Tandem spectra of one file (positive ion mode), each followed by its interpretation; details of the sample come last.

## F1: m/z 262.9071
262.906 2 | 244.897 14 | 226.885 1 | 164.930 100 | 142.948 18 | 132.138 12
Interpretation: Likely inorganic or metal-containing ion. (p = 0.80).

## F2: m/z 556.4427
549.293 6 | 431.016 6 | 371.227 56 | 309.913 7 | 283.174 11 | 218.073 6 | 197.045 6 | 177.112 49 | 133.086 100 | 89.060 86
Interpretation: [M+NH4]+ of C28H58O9; probably Octaethylene glycol monododecyl ether, CCCCCCCCCCCCOCCOCCOCCOCCOCCOCCOCCOCCO or a near isomer. Likely class: Organooxygen compounds. (p = 0.74).
Peak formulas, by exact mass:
  371.227 C16H35O9+ loss of C12H27N
  177.112 C8H17O4+
  133.086 C6H13O3+
  89.060 C4H9O2+
Candidates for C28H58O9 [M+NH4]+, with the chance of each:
  Octaethylene glycol monododecyl ether, CCCCCCCCCCCCOCCOCCOCCOCCOCCOCCOCCOCCO, p=74%
  other, p=26%

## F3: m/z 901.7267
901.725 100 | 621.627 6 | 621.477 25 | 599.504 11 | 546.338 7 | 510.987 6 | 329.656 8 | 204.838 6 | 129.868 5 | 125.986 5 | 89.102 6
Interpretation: Ion formula probably C57H98NaO6+.

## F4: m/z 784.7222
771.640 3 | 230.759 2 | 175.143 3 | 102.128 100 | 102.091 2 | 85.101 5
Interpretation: Fragments with one fitting formula: 102.128 C6H16N+, 85.101 C6H13+.

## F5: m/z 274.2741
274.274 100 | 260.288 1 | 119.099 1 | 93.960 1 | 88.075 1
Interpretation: Ion formula C16H36NO2+; adduct and structure open.

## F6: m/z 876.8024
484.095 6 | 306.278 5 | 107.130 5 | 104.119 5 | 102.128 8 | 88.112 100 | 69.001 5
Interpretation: Ion formula probably C55H106NO6+. (p = 0.90).

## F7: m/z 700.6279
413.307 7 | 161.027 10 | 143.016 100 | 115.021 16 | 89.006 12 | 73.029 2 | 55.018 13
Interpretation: Ion formula probably C42H86NO4S+. (p = 0.58).
Peak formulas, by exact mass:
  161.027 C6H9O3S+
  143.016 C6H7O2S+
  115.021 C5H7OS+
  89.006 C3H5OS+
  55.018 C3H3O+
Candidates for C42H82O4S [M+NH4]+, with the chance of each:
  CC(C)CCCCCCCCCCCCCCCOC(=O)CCSCCC(=O)OCCCCCCCCCCCCCCCC(C)C, p=20%
  octadecyl 3-(3-octadecoxy-3-oxopropyl)sulfanylpropanoate, CCCCCCCCCCCCCCCCCCOC(=O)CCSCCC(=O)OCCCCCCCCCCCCCCCCCC, p=11%
  CCCCCCCCC(CCCCCCCC)COC(=O)CCSCCC(=O)OCC(CCCCCCCC)CCCCCCCC, p=7%
  other, p=62%

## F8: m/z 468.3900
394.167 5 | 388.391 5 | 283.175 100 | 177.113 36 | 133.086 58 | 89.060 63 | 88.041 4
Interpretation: Likely formula C24H50O7 ([M+NH4]+, ion C24H54NO7+). Likely class: Organooxygen compounds. (p = 0.88).
Peak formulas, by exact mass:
  283.175 C12H27O7+ loss of C12H27N
Candidates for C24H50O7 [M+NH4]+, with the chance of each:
  Hexaethylene glycol monododecyl ether, CCCCCCCCCCCCOCCOCCOCCOCCOCCOCCO, p=15%
  CCCCCCCCCCC(C)OCCOCCOCCOCCOCCOCCO (in silico), p=5%
  CCCCCCCC(CCCC)OCCOCCOCCOCCOCCOCCO, p=4%
  other, p=76%

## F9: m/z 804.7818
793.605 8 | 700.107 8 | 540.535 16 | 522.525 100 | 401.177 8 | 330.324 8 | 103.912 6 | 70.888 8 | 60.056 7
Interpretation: Ion formula probably C52H102NO4+. (p = 0.65).
Peak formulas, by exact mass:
  540.535 C34H70NO3+
  522.525 C34H68NO2+
Candidates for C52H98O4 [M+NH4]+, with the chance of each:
  CCCCCC=CCC=CCCCCCCCC(=O)OC(CCCCCC)CCCCCCCCCCC(=O)OCCCCCCCCCCCCCC(C)C, p=11%
  other, p=89%

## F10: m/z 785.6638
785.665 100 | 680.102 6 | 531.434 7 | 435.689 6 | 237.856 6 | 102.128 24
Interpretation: Ion formula C48H90NaO6+; adduct and structure open. Another ion of the same compound would help confirm this.

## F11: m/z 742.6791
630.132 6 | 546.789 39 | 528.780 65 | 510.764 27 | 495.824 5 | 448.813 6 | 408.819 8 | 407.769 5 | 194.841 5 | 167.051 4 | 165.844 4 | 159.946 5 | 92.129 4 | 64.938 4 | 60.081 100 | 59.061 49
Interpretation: Fragments with one fitting formula: 60.081 C3H10N+, 59.061 C2H7N2+.

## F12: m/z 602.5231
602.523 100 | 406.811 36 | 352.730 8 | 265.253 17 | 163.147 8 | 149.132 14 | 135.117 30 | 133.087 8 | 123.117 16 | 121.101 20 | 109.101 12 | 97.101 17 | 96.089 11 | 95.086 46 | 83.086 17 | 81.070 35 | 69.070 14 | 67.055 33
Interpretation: Ion formula probably C39H69O4+.

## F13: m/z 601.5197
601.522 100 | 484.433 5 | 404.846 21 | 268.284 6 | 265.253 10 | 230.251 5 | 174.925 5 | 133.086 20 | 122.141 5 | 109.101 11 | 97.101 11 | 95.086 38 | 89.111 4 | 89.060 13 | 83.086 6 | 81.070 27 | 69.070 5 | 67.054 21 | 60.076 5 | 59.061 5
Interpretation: Ion formula probably C39H69O4+.
Peak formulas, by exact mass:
  601.522 C39H69O4+ (precursor)
  265.253 C18H33O+
  109.101 C8H13+
  97.101 C7H13+
  95.086 C7H11+
  83.086 C6H11+
  81.070 C6H9+
  69.070 C5H9+
  67.054 C5H7+

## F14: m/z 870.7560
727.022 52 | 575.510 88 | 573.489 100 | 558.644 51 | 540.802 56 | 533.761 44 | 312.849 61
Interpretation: Ion formula C55H100NO6+; adduct and structure open.

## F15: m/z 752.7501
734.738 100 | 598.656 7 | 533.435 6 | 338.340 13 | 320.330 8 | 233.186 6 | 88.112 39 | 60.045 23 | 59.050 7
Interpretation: Tentatively the lipid Cer 48:0;O3 (C48H97NO4, [M+H]+). (p = 0.68).
Peak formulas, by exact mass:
  734.738 C48H96NO3+ loss of H2O
  320.330 C22H42N+
  88.112 C5H14N+
  60.045 C2H6NO+
  59.050 C3H7O+

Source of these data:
Sample origin: Homo sapiens
Mass spectrometer: Thermo Q Exactive Orbitrap
Preparation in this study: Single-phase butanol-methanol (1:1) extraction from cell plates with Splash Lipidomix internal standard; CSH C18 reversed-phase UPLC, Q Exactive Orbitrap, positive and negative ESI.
Extract: butanol-methanol (1:1)
Strain: LNCaP AI
Method: positive polarity, reversed-phase C18
Material: LNCaP AI cells
Sample: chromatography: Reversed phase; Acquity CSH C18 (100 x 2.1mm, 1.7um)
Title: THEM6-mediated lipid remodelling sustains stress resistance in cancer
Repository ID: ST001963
